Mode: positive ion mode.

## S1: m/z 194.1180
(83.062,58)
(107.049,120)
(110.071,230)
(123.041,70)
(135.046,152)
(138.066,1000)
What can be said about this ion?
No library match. Formula: undetermined. Small ions: 107.049 C7H7O+. It comes off at 166 s.

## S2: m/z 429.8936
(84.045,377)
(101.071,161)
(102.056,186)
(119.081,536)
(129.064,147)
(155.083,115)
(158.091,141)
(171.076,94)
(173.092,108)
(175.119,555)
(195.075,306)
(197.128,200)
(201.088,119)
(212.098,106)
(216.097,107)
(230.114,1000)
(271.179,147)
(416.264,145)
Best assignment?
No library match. Formula: undetermined. Small ions: 173.092 C7H13N2O3+, 171.076 C7H11N2O3+, 119.081 C4H11N2O2+, 101.071 C4H9N2O+, 84.045 C4H6NO+. It comes off at 190 s.

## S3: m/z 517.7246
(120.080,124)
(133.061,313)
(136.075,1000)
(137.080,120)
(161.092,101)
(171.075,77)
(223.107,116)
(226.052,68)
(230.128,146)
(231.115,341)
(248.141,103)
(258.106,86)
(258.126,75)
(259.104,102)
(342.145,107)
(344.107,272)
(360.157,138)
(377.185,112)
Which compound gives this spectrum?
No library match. Formula: undetermined. Small ions: 161.092 C6H13N2O3+. It comes off at 192 s.

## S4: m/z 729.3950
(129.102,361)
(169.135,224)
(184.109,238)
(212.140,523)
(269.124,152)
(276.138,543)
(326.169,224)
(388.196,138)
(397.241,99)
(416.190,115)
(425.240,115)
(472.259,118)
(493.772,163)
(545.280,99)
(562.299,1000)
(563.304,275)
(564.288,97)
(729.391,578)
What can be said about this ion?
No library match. Tentative formulas, best first: C39H57N2O11+ 0.10. Small ions: 129.102 C6H13N2O+. It comes off at 232 s.

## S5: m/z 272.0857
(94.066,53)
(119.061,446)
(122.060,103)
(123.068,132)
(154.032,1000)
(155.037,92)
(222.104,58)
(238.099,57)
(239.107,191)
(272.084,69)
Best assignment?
[M+H]+ of C14H13N3OS, probably Cc1c(CSc2nc3ccccc3[nH]2)[nH]ccc1=O. Likely class: Benzimidazoles. It comes off at 259 s.
Peaks:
- 94.066 C6H8N+
- 119.061 C7H7N2+ (piece *c1nc2ccccc2[nH]1)
- 122.060 C7H8NO+ (piece *Cc1[nH]ccc(=O)c1C)
- 123.068 C7H9NO+•
- 154.032 C7H8NOS+ (piece *SCc1[nH]ccc(=O)c1C)
- 272.084 C14H14N3OS+ (precursor)
Structure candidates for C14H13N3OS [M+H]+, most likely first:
- Cc1c(CSc2nc3ccccc3[nH]2)[nH]ccc1=O (70%)
- not listed (30%)

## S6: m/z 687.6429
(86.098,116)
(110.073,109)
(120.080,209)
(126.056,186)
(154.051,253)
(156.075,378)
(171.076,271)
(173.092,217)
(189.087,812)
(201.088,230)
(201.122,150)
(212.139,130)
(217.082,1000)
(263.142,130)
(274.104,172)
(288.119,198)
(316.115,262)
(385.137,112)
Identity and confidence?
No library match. Formula: undetermined. Small ions: 173.092 C7H13N2O3+, 171.076 C7H11N2O3+, 154.051 C7H8NO3+, 120.080 C8H10N+. It comes off at 263 s.

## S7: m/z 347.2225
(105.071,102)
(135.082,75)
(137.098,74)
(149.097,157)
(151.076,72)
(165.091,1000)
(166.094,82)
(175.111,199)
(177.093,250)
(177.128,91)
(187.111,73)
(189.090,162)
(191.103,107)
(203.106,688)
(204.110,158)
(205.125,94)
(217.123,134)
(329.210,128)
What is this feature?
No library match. Formula: undetermined. Small ions: 165.091 C10H13O2+. It comes off at 329 s.

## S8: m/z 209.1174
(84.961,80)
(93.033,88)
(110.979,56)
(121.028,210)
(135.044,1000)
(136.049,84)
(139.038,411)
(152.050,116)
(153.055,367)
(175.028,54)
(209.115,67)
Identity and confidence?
C12H17O3+; most likely C12H16O3 as [M+H]+. No structure assigned. It comes off at 359 s.
Peaks:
- 93.033 C6H5O+
- 121.028 C7H5O2+
- 135.044 C8H7O2+
- 139.038 C7H7O3+
- 153.055 C8H9O3+
- 209.115 C12H17O3+ (precursor)

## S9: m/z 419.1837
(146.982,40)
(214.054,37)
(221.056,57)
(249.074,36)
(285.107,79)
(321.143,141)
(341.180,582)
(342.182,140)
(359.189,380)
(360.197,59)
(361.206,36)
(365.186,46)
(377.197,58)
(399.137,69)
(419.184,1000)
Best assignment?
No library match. Formula: undetermined. It comes off at 439 s.

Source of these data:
Organism: Homo sapiens
MS platform: maXis
Sample: material: blood plasma; method: C18 reverse phase, positive ESI, Bruker maXis Impact HD; rerun: yes; extract: ethanol-water (9:1); clinical group: AIDS
Project: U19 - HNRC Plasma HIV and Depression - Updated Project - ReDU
